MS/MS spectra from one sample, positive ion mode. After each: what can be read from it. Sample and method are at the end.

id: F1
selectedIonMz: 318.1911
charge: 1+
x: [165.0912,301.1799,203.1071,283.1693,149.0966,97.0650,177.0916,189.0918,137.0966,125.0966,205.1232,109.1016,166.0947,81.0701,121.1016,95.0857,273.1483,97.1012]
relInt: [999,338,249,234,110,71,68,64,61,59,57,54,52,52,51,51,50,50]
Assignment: By mass alone: 149.0966 C10H13O+, 137.0966 C9H13O+, 125.0966 C8H13O+, 121.1016 C9H13+, 109.1016 C8H13+, 97.0650 C6H9O+, 95.0857 C7H11+, 81.0701 C6H9+. No formula scored well. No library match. Elutes at 4.3 min.

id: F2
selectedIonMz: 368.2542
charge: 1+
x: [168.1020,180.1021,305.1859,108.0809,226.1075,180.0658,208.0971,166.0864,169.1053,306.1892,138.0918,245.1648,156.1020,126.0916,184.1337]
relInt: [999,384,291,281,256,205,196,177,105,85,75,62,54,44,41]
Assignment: Ion formula probably C19H34N3O4+. (p = 0.85). Elutes at 3.1 min.
Assigned peaks: 108.0809 C7H10N+; 126.0916 C7H12NO+; 138.0918 C8H12NO+; 156.1020 C8H14NO2+; 166.0864 C9H12NO2+; 168.1020 C9H14NO2+; 180.0658 C9H10NO3+; 180.1021 C10H14NO2+; 184.1337 C10H18NO2+; 208.0971 C11H14NO3+; 226.1075 C11H16NO4+; 305.1859 C17H25N2O3+ (C2H9NO lost)

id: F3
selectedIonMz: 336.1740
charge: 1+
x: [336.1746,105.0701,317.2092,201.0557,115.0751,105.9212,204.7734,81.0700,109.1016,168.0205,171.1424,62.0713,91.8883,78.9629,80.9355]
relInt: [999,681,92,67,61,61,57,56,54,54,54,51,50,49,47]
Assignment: By mass alone: 115.0751 C6H11O2+, 109.1016 C8H13+, 105.0701 C8H9+, 81.0700 C6H9+. Ranked ion formulas (unconfirmed): C17H26N3O2S+ (51% of fragment height). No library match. Elutes at 4.2 min.

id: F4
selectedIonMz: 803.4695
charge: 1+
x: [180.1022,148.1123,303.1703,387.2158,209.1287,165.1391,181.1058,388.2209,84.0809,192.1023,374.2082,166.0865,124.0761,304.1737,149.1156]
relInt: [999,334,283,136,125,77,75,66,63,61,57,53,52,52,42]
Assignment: By mass alone: 166.0865 C9H12NO2+, 165.1391 C10H17N2+, 148.1123 C10H14N+, 124.0761 C7H10NO+, 84.0809 C5H10N+. No formula scored well. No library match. Elutes at 3.9 min.

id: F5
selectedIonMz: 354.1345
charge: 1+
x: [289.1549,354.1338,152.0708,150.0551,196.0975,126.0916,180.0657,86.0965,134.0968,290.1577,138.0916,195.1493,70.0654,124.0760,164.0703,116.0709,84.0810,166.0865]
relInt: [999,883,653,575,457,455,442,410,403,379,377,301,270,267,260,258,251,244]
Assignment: By mass alone: 166.0865 C9H12NO2+, 152.0708 C8H10NO2+, 138.0916 C8H12NO+, 134.0968 C9H12N+, 126.0916 C7H12NO+, 124.0760 C7H10NO+, 116.0709 C5H10NO2+, 86.0965 C5H12N+, 84.0810 C5H10N+, 70.0654 C4H8N+. No formula scored well. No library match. Elutes at 3.0 min.

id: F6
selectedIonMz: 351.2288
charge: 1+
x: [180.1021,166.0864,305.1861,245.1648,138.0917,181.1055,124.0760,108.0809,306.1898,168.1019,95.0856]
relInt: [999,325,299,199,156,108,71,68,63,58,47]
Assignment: By mass alone: 138.0917 C8H12NO+, 124.0760 C7H10NO+, 108.0809 C7H10N+. Ranked ion formulas (unconfirmed): C19H31N2O4+ (80% of fragment height). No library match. Elutes at 4.0 min.

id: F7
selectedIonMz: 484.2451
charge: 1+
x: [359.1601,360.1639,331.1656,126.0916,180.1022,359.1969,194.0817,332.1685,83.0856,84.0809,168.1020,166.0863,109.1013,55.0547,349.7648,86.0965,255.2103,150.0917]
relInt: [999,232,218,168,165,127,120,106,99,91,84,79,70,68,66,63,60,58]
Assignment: Ion formula probably C26H34N3O6+. Class: Tetrapyrroles and derivatives. This scan alone may not settle the call. (p = 0.88). Elutes at 3.6 min.
Assigned peaks: 55.0547 C4H7+; 83.0856 C6H11+; 84.0809 C5H10N+; 86.0965 C5H12N+; 109.1013 C8H13+; 126.0916 C7H12NO+; 150.0917 C9H12NO+; 166.0863 C9H12NO2+; 168.1020 C9H14NO2+; 180.1022 C10H14NO2+; 194.0817 C10H12NO3+; 255.2103 C19H27+; 331.1656 C18H23N2O4+; 359.1601 C19H23N2O5+; 359.1969 C20H27N2O4+

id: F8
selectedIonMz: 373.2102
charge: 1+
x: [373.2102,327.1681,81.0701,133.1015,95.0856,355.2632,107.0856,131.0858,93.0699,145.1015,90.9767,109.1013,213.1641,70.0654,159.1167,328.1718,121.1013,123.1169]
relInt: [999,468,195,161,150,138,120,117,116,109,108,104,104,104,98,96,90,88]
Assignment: Neutral losses: C2H6O to 327.1681. By mass alone: 159.1167 C12H15+, 145.1015 C11H13+, 133.1015 C10H13+, 131.0858 C10H11+, 123.1169 C9H15+, 121.1013 C9H13+, 109.1013 C8H13+, 107.0856 C8H11+, 95.0856 C7H11+, 93.0699 C7H9+, 81.0701 C6H9+, 70.0654 C4H8N+. No formula scored well. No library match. Elutes at 4.0 min.

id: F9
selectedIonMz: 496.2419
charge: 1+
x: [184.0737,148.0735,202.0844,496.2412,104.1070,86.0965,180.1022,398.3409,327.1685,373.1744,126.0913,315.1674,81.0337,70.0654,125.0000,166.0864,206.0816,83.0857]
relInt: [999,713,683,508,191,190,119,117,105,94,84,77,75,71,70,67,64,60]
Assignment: By mass alone: 126.0913 C7H12NO+, 104.1070 C5H14NO+, 86.0965 C5H12N+, 83.0857 C6H11+, 81.0337 C5H5O+, 70.0654 C4H8N+. Ranked ion formulas (unconfirmed): C25H35N3NaO6+ (89% of fragment height). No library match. Elutes at 3.4 min.

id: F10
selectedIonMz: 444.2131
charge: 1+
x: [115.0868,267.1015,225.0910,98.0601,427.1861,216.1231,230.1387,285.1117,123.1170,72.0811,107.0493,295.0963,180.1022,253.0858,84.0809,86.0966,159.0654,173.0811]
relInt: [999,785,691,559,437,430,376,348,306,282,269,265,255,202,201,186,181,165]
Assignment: Ion formula probably C23H30N3O6+. (p = 0.84). Elutes at 3.1 min.
Assigned peaks: 72.0811 C4H10N+; 84.0809 C5H10N+; 86.0966 C5H12N+; 98.0601 C5H8NO+; 107.0493 C7H7O+; 115.0868 C5H11N2O+; 123.1170 C9H15+; 159.0654 C7H11O4+; 173.0811 C8H13O4+; 180.1022 C10H14NO2+; 216.1231 C10H18NO4+; 225.0910 C15H13O2+; 230.1387 C11H20NO4+; 253.0858 C16H13O3+; 267.1015 C17H15O3+; 285.1117 C17H17O4+; 295.0963 C18H15O4+; 427.1861 C23H27N2O6+ (NH3 lost)

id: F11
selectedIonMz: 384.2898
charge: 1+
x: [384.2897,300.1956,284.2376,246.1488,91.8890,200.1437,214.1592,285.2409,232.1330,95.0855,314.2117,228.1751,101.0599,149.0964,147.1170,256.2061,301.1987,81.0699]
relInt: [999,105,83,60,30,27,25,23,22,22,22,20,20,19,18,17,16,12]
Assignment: Ion C25H38NO2+, likely [M+H]+ of C25H37NO2; structure open. (p = 0.74). Elutes at 4.4 min.
Assigned peaks: 81.0699 C6H9+; 95.0855 C7H11+; 101.0599 C5H9O2+; 147.1170 C11H15+; 149.0964 C10H13O+; 200.1437 C14H18N+; 214.1592 C15H20N+; 228.1751 C16H22N+; 232.1330 C14H18NO2+; 246.1488 C15H20NO2+; 256.2061 C18H26N+; 284.2376 C20H30N+; 300.1956 C19H26NO2+ (C6H12 lost); 314.2117 C20H28NO2+ (C5H10 lost); 384.2897 C25H38NO2+ (precursor)

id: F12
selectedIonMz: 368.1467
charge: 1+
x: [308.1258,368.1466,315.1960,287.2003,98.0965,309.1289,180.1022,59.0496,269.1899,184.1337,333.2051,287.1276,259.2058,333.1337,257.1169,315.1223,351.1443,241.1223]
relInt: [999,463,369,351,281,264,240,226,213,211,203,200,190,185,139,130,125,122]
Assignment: Ion formula probably C19H23NNaO5+. (p = 0.51). Elutes at 3.4 min.
Assigned peaks: 59.0496 C3H7O+; 98.0965 C6H12N+; 180.1022 C10H14NO2+; 184.1337 C10H18NO2+; 241.1223 C16H17O2+; 257.1169 C16H17O3+; 287.1276 C17H19O4+ (C2H4NNaO lost); 308.1258 C17H19NNaO3+ (C2H4O2 lost); 315.1223 C18H19O5+ (CH4NNa lost); 351.1443 C19H22NNaO4+•; 368.1466 C19H23NNaO5+ (precursor)

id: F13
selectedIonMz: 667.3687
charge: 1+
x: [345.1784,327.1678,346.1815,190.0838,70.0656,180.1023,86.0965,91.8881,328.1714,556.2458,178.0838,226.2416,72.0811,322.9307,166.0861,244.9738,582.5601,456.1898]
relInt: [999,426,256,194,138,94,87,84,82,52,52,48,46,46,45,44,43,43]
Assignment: By mass alone: 86.0965 C5H12N+, 70.0656 C4H8N+. No formula scored well. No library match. Elutes at 3.2 min.

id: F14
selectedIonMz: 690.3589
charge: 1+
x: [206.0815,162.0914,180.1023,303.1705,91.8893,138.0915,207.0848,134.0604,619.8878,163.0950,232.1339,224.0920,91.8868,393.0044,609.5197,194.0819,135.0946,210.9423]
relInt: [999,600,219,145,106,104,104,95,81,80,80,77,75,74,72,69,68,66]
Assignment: By mass alone: 138.0915 C8H12NO+. No formula scored well. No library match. Elutes at 4.0 min.

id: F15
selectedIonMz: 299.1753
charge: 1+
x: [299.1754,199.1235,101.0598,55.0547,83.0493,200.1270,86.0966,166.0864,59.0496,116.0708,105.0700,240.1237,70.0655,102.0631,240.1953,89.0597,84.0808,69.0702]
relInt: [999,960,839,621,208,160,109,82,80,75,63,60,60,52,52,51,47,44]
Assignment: Ranked ion formulas (unconfirmed): C18H23N2O2+ (85% of fragment height). Top candidate: [M+H]+ of C18H22N2O2. If C18H23N2O2+: assigned ions: 199.1235 C13H15N2+, 166.0864 C9H12NO2+, 116.0708 C5H10NO2+, 105.0700 C8H9+, 101.0598 C5H9O2+, 86.0966 C5H12N+, 84.0808 C5H10N+, 83.0493 C5H7O+, 70.0655 C4H8N+, 69.0702 C5H9+, 59.0496 C3H7O+, 55.0547 C4H7+. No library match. Elutes at 2.9 min.

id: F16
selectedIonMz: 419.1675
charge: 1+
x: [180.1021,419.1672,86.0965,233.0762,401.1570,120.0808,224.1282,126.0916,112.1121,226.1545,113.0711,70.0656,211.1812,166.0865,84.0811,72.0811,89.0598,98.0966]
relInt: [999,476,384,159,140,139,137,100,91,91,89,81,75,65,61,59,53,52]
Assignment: Neutral losses: H2O to 401.1570. Ranked ion formulas (unconfirmed): C18H23N6O6+ (100% of fragment height). Top candidate: [M+H]+ of C18H22N6O6. If C18H23N6O6+: fragments: 401.1570 C18H21N6O5+, 224.1282 C12H18NO3+, 180.1021 C10H14NO2+, 166.0865 C9H12NO2+, 126.0916 C7H12NO+, 120.0808 C8H10N+, 113.0711 C5H9N2O+, 112.1121 C7H14N+, 98.0966 C6H12N+, 89.0598 C4H9O2+, 86.0965 C5H12N+, 84.0811 C5H10N+, 72.0811 C4H10N+, 70.0656 C4H8N+. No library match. Elutes at 3.1 min.

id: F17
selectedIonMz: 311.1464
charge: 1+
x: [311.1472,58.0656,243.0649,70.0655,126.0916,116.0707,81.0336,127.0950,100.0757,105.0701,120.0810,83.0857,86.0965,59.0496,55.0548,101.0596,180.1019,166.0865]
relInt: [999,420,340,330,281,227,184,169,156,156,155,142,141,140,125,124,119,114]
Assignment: By mass alone: 166.0865 C9H12NO2+, 126.0916 C7H12NO+, 120.0810 C8H10N+, 116.0707 C5H10NO2+, 105.0701 C8H9+, 101.0596 C5H9O2+, 100.0757 C5H10NO+, 86.0965 C5H12N+, 83.0857 C6H11+, 81.0336 C5H5O+, 70.0655 C4H8N+, 59.0496 C3H7O+, 58.0656 C3H8N+, 55.0548 C4H7+. No formula scored well. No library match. Elutes at 2.9 min.

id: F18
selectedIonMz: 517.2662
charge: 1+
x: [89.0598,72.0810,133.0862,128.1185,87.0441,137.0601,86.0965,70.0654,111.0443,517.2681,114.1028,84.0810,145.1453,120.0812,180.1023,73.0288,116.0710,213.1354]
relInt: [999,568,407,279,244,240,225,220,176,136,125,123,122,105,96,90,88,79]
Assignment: By mass alone: 145.1453 C6H17N4+, 137.0601 C8H9O2+, 133.0862 C6H13O3+, 128.1185 C6H14N3+, 120.0812 C8H10N+, 116.0710 C5H10NO2+, 114.1028 C5H12N3+, 111.0443 C6H7O2+, 89.0598 C4H9O2+, 87.0441 C4H7O2+, 86.0965 C5H12N+, 84.0810 C5H10N+, 73.0288 C3H5O2+, 72.0810 C4H10N+, 70.0654 C4H8N+. Ranked ion formulas (unconfirmed): C26H37N4O7+ (100% of fragment height). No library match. Elutes at 2.9 min.

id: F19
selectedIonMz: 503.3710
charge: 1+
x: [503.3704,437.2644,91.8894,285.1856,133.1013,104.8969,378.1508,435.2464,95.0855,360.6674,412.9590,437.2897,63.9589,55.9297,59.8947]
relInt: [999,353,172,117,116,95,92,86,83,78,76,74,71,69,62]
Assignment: By mass alone: 133.1013 C10H13+, 95.0855 C7H11+. No formula scored well. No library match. Elutes at 4.5 min.

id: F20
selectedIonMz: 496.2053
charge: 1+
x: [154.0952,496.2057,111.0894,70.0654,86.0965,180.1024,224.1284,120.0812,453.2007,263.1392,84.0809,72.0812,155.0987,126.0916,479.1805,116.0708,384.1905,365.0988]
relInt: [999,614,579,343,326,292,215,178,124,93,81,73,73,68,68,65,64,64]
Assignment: Ion C24H31N3NaO7+, likely [M+Na]+ of C24H31N3O7; structure open. (p = 0.71). Elutes at 3.1 min.
Assigned peaks: 70.0654 C4H8N+; 72.0812 C4H10N+; 84.0809 C5H10N+; 86.0965 C5H12N+; 111.0894 C4H12N2Na+; 116.0708 C5H10NO2+; 120.0812 C8H10N+; 126.0916 C7H12NO+; 154.0952 C5H13N3NaO+; 180.1024 C10H14NO2+; 224.1284 C12H18NO3+; 263.1392 C14H19N2O3+; 384.1905 C19H27N3NaO4+; 453.2007 C23H30N2NaO6+ (HNCO lost); 479.1805 C24H28N2NaO7+ (NH3 lost); 496.2057 C24H31N3NaO7+ (precursor)

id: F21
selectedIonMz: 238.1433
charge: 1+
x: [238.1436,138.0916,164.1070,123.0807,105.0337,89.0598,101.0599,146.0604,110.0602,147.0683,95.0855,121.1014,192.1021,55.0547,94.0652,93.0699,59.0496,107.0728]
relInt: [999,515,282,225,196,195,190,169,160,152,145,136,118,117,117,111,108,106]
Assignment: Neutral losses: C2H6O to 192.1021. Ranked ion formulas (unconfirmed): C13H20NO3+ (95% of fragment height). If C13H20NO3+: main product ions: 192.1021 C11H14NO2+, 164.1070 C10H14NO+, 138.0916 C8H12NO+, 123.0807 C8H11O+, 121.1014 C9H13+, 110.0602 C6H8NO+, 105.0337 C7H5O+, 101.0599 C5H9O2+, 95.0855 C7H11+, 94.0652 C6H8N+, 93.0699 C7H9+, 59.0496 C3H7O+, 55.0547 C4H7+. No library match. Elutes at 4.1 min.

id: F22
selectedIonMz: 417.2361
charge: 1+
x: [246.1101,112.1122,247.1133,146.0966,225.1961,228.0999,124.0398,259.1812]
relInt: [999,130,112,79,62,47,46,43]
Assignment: By mass alone: 146.0966 C10H12N+, 112.1122 C7H14N+. Ranked ion formulas (unconfirmed): C21H34N2NaO5+ (83% of fragment height). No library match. Elutes at 3.8 min.

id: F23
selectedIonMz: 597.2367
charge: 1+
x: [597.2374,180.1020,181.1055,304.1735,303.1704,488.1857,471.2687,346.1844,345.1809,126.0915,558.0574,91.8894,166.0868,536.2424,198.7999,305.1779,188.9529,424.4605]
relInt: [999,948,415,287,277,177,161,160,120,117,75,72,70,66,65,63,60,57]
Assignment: Likely para-Hydroxyatorvastatin, CC(C)c1c(C(=O)Nc2ccc(O)cc2)c(-c2ccccc2)c(-c2ccc(F)cc2)n1CCC(O)CC(O)CC(=O)O (C33H35FN2O6, [M+Na]+). This ion alone may not settle the call. (p = 0.78). Elutes at 4.1 min.
Assigned peaks: 126.0915 C7H12NO+; 180.1020 C10H14NO2+; 346.1844 C23H23FN2+•; 536.2424 C32H35NNaO5+ (CFNO lost); 597.2374 C33H35FN2NaO6+ (precursor)

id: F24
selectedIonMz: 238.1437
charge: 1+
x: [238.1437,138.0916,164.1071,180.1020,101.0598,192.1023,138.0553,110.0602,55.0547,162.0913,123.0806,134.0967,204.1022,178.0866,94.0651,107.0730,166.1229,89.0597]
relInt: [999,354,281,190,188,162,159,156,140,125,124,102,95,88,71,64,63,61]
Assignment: Ion formula probably C13H20NO3+. (p = 0.88). Elutes at 3.1 min.
Assigned peaks: 55.0547 C4H7+; 94.0651 C6H8N+; 101.0598 C5H9O2+; 107.0730 C7H9N+•; 110.0602 C6H8NO+; 123.0806 C8H11O+; 134.0967 C9H12N+; 138.0553 C7H8NO2+; 138.0916 C8H12NO+; 162.0913 C10H12NO+ (C3H8O2 lost); 164.1071 C10H14NO+ (C3H6O2 lost); 166.1229 C10H16NO+ (C3H4O2 lost); 178.0866 C10H12NO2+ (C3H8O lost); 180.1020 C10H14NO2+ (C3H6O lost); 192.1023 C11H14NO2+ (C2H6O lost); 204.1022 C12H14NO2+ (CH6O lost); 238.1437 C13H20NO3+ (precursor)

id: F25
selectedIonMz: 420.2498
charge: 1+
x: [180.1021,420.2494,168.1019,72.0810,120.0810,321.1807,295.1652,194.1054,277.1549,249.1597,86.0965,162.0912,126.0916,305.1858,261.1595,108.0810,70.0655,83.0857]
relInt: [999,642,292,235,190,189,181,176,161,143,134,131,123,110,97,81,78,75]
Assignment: Ion formula probably C22H34N3O5+. This scan alone may not settle the call. (p = 0.68). Elutes at 3.1 min.
Assigned peaks: 70.0655 C4H8N+; 72.0810 C4H10N+; 83.0857 C6H11+; 86.0965 C5H12N+; 108.0810 C7H10N+; 120.0810 C8H10N+; 126.0916 C7H12NO+; 162.0912 C10H12NO+; 168.1019 C9H14NO2+; 180.1021 C10H14NO2+; 194.1054 C10H14N2O2+•; 249.1597 C14H21N2O2+; 261.1595 C15H21N2O2+; 277.1549 C15H21N2O3+; 295.1652 C15H23N2O4+; 305.1858 C17H25N2O3+; 321.1807 C17H25N2O4+ (C5H9NO lost); 420.2494 C22H34N3O5+ (precursor)
